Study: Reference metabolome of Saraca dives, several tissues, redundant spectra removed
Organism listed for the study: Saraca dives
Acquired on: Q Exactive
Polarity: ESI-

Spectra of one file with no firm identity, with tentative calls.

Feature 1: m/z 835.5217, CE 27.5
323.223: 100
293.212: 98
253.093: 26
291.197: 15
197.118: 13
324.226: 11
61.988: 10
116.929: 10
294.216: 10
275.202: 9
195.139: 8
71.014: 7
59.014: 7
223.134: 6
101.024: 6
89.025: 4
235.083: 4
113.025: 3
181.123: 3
By mass alone: 101.024 C4H5O3-, 71.014 C3H3O2-, 59.014 C2H3O2-.

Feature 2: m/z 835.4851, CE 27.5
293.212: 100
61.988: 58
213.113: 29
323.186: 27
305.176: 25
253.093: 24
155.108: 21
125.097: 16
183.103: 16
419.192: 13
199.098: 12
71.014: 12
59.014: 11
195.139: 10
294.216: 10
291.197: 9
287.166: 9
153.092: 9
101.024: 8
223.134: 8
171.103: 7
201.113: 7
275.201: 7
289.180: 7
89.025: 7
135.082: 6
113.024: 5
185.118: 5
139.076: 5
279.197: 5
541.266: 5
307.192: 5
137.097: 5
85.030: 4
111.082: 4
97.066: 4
By mass alone: 171.103 C9H15O3-, 155.108 C9H15O2-, 135.082 C9H11O-, 125.097 C8H13O-, 113.024 C5H5O3-, 101.024 C4H5O3-, 89.025 C3H5O3-, 71.014 C3H3O2-, 59.014 C2H3O2-.

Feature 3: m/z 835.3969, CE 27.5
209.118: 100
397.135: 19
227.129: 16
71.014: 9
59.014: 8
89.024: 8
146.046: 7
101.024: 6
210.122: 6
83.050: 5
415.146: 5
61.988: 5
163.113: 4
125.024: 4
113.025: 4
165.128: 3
By mass alone: 146.046 C5H8NO4-, 101.024 C4H5O3-, 89.024 C3H5O3-, 83.050 C5H7O-, 71.014 C3H3O2-, 59.014 C2H3O2-.

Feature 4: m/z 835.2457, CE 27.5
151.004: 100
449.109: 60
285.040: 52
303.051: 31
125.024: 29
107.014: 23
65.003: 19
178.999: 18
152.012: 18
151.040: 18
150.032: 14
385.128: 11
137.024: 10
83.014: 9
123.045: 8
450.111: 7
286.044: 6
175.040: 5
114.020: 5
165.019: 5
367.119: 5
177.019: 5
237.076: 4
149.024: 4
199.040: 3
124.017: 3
Tentative composition C42H43O18-. Confidence 0.76.
Assigned peaks: 449.109: C21H21O11-; 367.119: C21H19O6-; 303.051: C15H11O7-; 285.040: C15H9O6-; 177.019: C9H5O4-; 175.040: C10H7O3-; 165.019: C8H5O4-; 152.012: C7H4O4-•; 151.040: C8H7O3-; 150.032: C8H6O3-•; 137.024: C7H5O3-; 125.024: C6H5O3-; 123.045: C7H7O2-; 83.014: C4H3O2-; 65.003: C4HO-

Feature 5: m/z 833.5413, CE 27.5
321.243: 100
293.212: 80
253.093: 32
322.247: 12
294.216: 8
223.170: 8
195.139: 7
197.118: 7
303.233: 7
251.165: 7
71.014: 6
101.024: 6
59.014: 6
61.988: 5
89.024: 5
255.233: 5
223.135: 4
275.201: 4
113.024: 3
By mass alone: 101.024 C4H5O3-, 89.024 C3H5O3-, 71.014 C3H3O2-, 59.014 C2H3O2-.

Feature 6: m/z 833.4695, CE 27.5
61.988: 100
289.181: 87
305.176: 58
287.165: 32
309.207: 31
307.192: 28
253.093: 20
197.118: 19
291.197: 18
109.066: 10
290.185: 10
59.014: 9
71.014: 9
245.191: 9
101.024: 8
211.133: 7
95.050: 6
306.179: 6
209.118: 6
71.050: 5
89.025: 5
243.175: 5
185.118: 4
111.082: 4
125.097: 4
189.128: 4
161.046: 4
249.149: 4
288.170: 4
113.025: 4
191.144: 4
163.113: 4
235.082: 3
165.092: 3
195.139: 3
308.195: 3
By mass alone: 109.066 C7H9O-, 101.024 C4H5O3-, 95.050 C6H7O-, 71.050 C4H7O-, 71.014 C3H3O2-, 59.014 C2H3O2-.

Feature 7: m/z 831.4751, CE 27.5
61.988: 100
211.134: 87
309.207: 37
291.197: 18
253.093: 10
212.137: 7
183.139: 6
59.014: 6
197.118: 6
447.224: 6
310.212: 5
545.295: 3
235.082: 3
Tentative composition C42H71O16-. Confidence 0.77.
Assigned peaks: 447.224: C21H35O10-; 309.207: C18H29O4-; 291.197: C18H27O3-; 253.093: C9H17O8-; 211.134: C12H19O3-; 197.118: C11H17O3-; 183.139: C11H19O2-; 59.014: C2H3O2-

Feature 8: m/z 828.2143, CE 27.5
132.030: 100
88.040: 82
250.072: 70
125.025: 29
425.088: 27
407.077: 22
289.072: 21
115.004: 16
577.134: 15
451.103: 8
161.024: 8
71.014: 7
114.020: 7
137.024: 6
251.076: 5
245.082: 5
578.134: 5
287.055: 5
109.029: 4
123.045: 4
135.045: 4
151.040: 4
By mass alone: 125.025 C6H5O3-, 115.004 C4H3O4-, 114.020 C4H4NO3-, 88.040 C3H6NO2-, 71.014 C3H3O2-.

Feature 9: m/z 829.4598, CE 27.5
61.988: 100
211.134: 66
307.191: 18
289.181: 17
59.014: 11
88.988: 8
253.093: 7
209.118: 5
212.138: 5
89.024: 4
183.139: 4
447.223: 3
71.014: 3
Tentative composition C42H69O16-. Confidence 0.61.
Assigned peaks: 307.191: C18H27O4-; 289.181: C18H25O3-; 253.093: C9H17O8-; 211.134: C12H19O3-; 209.118: C12H17O3-; 88.988: C2HO4-; 59.014: C2H3O2-

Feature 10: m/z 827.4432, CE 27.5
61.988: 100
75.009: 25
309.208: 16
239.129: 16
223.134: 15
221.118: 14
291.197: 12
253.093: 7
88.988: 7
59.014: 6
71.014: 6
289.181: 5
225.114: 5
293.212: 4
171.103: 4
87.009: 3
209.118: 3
Tentative composition C42H67O16-. Much of the strong signal is not assigned to this ion.

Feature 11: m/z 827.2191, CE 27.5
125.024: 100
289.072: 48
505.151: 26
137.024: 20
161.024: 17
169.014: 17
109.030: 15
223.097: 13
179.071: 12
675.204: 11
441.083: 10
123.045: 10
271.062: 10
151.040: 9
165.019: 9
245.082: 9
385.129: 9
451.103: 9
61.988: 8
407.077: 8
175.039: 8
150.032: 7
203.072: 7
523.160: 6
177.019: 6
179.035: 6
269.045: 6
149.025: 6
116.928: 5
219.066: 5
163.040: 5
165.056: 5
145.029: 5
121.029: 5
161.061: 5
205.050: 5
By mass alone: 151.040 C8H7O3-, 125.024 C6H5O3-, 123.045 C7H7O2-, 109.030 C6H5O2-.

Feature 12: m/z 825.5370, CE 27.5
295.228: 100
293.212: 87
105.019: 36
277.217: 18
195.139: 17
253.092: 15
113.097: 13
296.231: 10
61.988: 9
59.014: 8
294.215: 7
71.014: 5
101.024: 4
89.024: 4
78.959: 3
By mass alone: 113.097 C7H13O-, 105.019 C3H5O4-, 71.014 C3H3O2-, 59.014 C2H3O2-.

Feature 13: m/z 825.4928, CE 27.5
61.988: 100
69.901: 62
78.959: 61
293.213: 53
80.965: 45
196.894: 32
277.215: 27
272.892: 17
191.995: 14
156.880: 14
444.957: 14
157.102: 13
Tentative composition C44H74O12P-. Much of the strong signal is not assigned to this ion.

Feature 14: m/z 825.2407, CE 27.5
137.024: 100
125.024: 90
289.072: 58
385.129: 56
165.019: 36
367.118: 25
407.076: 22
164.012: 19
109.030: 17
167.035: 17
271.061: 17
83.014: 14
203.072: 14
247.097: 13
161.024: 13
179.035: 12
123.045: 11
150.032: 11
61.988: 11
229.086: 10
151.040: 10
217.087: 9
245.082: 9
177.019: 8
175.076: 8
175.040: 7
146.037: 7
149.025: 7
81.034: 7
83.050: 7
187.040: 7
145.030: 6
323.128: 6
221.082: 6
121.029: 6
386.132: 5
By mass alone: 151.040 C8H7O3-, 125.024 C6H5O3-, 123.045 C7H7O2-, 109.030 C6H5O2-, 83.050 C5H7O-, 83.014 C4H3O2-, 81.034 C5H5O-.

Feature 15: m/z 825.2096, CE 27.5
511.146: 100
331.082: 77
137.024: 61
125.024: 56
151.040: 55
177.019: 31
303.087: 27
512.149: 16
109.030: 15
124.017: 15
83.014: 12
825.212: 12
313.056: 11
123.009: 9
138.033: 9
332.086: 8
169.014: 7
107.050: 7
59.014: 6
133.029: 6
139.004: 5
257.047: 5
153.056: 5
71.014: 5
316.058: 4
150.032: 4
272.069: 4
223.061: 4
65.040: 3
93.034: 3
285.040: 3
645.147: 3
Tentative composition C36H41O22-. Confidence 0.59.
Assigned peaks: 825.212: C36H41O22- (precursor); 511.146: C23H27O13-; 331.082: C17H15O7-; 313.056: C13H13O9-; 303.087: C16H15O6-; 257.047: C14H9O5-; 177.019: C9H5O4-; 169.014: C7H5O5-; 153.056: C8H9O3-; 151.040: C8H7O3-; 137.024: C7H5O3-; 133.029: C8H5O2-; 125.024: C6H5O3-; 124.017: C6H4O3-•; 109.030: C6H5O2-; 107.050: C7H7O-; 83.014: C4H3O2-; 71.014: C3H3O2-; 59.014: C2H3O2-
